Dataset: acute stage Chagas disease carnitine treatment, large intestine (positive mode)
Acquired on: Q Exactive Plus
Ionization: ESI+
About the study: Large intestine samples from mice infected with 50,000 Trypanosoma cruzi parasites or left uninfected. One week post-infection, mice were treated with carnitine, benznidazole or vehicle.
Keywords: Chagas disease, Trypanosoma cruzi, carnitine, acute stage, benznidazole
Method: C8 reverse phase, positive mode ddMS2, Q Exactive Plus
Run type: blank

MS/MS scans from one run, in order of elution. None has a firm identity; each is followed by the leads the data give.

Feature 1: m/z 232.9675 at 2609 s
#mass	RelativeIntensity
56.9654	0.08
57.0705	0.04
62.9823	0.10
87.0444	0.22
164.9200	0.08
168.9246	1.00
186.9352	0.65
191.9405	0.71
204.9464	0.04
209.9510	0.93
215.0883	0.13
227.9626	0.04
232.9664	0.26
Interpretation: Likely inorganic or metal-containing ion.

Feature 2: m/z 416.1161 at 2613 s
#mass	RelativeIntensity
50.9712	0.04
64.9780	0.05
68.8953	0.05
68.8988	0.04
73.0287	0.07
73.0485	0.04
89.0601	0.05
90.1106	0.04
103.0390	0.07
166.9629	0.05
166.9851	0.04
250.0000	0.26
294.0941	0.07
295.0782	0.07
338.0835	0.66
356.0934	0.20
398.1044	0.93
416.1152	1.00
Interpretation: Ion C15H23NNaO11+, likely [M+Na]+ of C15H23NO11; structure open.

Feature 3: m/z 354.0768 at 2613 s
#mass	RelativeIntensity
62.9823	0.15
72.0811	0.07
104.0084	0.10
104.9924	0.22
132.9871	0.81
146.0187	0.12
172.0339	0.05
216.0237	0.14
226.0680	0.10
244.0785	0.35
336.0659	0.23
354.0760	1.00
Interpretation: Mass differences fit H2O to 336.0659. By mass alone: 72.0811 C4H10N+. Formula: undetermined. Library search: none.

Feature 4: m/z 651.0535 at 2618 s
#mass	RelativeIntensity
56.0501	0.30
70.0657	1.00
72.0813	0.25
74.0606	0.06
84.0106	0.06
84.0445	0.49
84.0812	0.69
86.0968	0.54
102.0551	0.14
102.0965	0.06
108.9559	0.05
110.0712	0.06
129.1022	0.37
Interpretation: By mass alone: 129.1022 C6H13N2O+, 110.0712 C5H8N3+, 102.0551 C4H8NO2+, 86.0968 C5H12N+, 84.0812 C5H10N+, 84.0445 C4H6NO+, 72.0813 C4H10N+, 70.0657 C4H8N+. Possible markers: 86.0968 (leucine or isoleucine immonium), 84.0812 (lysine or pipecolate immonium), 84.0445 (glutamate or glutamine fragment). Formula: undetermined. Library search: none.

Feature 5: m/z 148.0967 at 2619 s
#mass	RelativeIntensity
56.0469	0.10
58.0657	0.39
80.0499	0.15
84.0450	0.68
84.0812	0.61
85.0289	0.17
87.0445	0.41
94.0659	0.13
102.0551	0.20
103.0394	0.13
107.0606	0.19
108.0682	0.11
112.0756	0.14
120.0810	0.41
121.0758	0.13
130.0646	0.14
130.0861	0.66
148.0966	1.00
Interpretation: Mass differences fit H2O to 130.0861, 2 H2O to 112.0756, C2H6O to 102.0551, CH2O2 + H2O to 84.0812. By mass alone: 130.0861 C6H12NO2+, 103.0394 C4H7O3+, 102.0551 C4H8NO2+, 87.0445 C4H7O2+, 84.0812 C5H10N+. Possible markers: 84.0812 (lysine or pipecolate immonium). Formula: undetermined. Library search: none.

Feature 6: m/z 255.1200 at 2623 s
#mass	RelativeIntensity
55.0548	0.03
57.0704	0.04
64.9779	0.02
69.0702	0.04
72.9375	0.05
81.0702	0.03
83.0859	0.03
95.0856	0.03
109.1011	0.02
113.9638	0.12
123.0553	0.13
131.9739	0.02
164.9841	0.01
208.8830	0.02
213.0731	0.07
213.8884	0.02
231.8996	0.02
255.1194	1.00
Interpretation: Mass differences fit C3H6 to 213.0731. By mass alone: 123.0553 C6H7N2O+, 109.1011 C8H13+, 95.0856 C7H11+, 83.0859 C6H11+, 81.0702 C6H9+, 69.0702 C5H9+, 57.0704 C4H9+. Formula: undetermined. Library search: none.

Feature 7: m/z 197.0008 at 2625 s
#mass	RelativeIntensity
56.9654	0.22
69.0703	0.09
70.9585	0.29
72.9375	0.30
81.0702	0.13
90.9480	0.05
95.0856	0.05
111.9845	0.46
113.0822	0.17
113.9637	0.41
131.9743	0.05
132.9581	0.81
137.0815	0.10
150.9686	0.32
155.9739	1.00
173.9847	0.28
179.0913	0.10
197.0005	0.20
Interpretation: Likely inorganic or metal-containing ion.

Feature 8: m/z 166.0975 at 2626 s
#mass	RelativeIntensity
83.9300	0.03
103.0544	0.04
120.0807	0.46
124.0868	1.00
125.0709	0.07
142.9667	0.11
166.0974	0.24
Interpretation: Ion C8H12N3O+, likely [M+H]+ of C8H11N3O; structure open. Likely class: Organonitrogen compounds.
Fragment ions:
124.0868 C6H10N3+ (loss of C2H2O)
125.0709 C6H9N2O+ (loss of C2H3N)
166.0974 C8H12N3O+ (precursor)

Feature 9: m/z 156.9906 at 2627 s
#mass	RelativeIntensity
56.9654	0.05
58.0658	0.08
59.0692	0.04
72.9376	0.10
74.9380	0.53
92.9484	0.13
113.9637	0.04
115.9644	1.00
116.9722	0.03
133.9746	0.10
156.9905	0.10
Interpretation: Likely inorganic or metal-containing ion.

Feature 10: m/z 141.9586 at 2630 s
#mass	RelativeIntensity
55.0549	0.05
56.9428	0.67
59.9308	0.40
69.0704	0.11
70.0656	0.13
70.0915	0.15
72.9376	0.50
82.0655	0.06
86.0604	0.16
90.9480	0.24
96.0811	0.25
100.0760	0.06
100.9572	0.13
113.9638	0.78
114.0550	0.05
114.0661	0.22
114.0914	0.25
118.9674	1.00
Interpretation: Likely inorganic or metal-containing ion.

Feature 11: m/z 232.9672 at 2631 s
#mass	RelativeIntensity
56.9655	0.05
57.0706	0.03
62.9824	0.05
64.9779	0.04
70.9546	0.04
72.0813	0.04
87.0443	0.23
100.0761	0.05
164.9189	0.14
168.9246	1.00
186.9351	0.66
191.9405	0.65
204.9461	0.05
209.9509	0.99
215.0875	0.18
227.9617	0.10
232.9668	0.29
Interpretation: Likely inorganic or metal-containing ion.

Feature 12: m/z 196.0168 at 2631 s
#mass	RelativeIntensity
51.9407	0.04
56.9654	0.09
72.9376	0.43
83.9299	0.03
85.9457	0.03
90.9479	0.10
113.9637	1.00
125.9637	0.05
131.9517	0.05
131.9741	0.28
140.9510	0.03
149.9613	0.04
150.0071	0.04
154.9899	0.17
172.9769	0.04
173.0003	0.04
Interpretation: Likely inorganic or metal-containing ion.

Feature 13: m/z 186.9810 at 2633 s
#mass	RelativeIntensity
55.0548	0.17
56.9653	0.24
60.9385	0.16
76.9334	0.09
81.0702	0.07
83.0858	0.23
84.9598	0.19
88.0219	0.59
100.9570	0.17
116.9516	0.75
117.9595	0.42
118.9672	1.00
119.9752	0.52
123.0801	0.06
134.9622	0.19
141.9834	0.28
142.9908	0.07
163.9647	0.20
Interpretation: Likely inorganic or metal-containing ion.

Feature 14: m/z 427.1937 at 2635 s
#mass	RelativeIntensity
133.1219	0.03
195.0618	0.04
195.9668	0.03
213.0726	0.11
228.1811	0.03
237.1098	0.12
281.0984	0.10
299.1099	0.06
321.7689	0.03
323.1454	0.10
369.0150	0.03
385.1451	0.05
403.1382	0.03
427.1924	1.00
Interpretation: Best ion formula, uncertain: C19H32NaO9+.

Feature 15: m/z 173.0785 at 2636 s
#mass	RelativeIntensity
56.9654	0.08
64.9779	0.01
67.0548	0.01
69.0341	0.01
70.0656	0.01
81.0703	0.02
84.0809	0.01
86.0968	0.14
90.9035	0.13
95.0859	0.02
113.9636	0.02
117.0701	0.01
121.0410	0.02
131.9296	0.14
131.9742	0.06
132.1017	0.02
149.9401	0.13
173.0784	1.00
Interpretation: By mass alone: 70.0656 C4H8N+. Formula: undetermined. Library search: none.

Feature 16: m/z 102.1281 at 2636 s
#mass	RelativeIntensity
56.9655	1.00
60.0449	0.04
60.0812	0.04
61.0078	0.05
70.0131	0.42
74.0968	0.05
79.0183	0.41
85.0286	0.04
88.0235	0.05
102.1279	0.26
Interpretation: Best ion formula, uncertain: C6H16N+. This spectrum alone may not be enough to confirm it. Much of the strong signal is not assigned to this ion.

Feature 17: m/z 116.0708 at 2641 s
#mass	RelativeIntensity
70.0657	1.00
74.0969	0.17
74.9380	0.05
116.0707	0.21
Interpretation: [M+H]+ of C5H9NO2; probably Proline, O=C(O)C1CCCN1 or a near isomer. Likely class: Carboxylic acids and derivatives.
Ranked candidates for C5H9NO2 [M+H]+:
0.50 Proline, O=C(O)C1CCCN1
0.03 2-(prop-1-enylamino)acetic acid, CC=CNCC(=O)O
0.47 other
Fragment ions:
70.0657 C4H8N+ (loss of CH2O2)
116.0707 C5H10NO2+ (precursor)

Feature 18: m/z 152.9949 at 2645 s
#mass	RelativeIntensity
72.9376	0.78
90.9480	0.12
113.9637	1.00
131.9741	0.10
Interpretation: Likely inorganic or metal-containing ion.

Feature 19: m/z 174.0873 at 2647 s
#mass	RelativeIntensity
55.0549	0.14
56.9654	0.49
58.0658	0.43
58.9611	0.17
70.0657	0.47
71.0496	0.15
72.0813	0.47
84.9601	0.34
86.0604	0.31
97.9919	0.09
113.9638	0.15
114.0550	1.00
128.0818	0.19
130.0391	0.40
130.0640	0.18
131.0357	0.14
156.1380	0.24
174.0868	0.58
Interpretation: Best ion formula, uncertain: C6H12N3O3+. This spectrum alone may not be enough to confirm it.
Ranked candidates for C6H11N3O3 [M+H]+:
0.38 2-oxoarginine, N=C(N)NCCCC(=O)C(=O)O
0.62 other
Fragment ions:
55.0549 C4H7+
58.0658 C3H8N+
70.0657 C4H8N+
71.0496 C4H7O+
72.0813 C4H10N+
86.0604 C4H8NO+ (loss of C2H4N2O2)
114.0550 C5H8NO2+ (loss of CH4N2O)
128.0818 C5H10N3O+ (loss of CH2O2)
174.0868 C6H12N3O3+ (precursor)

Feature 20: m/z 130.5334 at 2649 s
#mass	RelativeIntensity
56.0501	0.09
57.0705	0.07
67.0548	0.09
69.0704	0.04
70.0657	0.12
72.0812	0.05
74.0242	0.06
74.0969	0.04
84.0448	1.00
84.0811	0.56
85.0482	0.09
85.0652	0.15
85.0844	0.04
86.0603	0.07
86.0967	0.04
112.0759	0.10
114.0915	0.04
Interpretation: Formula: undetermined. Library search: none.

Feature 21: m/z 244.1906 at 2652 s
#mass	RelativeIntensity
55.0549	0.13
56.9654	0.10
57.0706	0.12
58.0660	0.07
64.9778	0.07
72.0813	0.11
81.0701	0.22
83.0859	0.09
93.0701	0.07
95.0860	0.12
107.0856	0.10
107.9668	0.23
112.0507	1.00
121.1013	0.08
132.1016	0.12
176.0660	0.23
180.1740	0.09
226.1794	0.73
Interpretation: The ion is C13H26NO3+.
Fragment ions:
55.0549 C4H7+
57.0706 C4H9+
58.0660 C3H8N+
72.0813 C4H10N+
81.0701 C6H9+
83.0859 C6H11+
93.0701 C7H9+
95.0860 C7H11+
107.0856 C8H11+
121.1013 C9H13+
132.1016 C6H14NO2+
180.1740 C12H22N+ (loss of CH2O2 + H2O)
226.1794 C13H24NO2+ (loss of H2O)

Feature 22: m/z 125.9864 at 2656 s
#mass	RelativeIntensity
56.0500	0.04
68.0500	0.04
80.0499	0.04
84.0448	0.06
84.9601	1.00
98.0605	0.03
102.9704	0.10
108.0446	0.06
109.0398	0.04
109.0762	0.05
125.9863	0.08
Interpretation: Probably not a sample metabolite as such: calcium adduct ion, CaC3H4NO2+.

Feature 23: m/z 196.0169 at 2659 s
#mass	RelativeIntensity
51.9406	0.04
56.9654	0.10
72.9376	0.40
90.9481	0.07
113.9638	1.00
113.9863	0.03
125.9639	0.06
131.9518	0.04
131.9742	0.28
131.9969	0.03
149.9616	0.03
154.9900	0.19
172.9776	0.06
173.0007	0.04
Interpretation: Likely inorganic or metal-containing ion.

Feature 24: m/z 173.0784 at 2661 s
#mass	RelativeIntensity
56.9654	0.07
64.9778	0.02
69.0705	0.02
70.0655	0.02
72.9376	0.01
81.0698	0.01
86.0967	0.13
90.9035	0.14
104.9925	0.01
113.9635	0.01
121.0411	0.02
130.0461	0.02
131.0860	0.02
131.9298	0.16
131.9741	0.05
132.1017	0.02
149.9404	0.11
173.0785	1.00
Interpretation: By mass alone: 70.0655 C4H8N+. Formula: undetermined. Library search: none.

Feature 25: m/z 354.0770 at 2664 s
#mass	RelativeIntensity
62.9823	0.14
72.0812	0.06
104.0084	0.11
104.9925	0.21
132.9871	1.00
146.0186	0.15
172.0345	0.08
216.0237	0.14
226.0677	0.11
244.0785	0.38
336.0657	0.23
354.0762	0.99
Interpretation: Mass differences fit H2O to 336.0657. By mass alone: 72.0812 C4H10N+. Formula: undetermined. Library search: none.
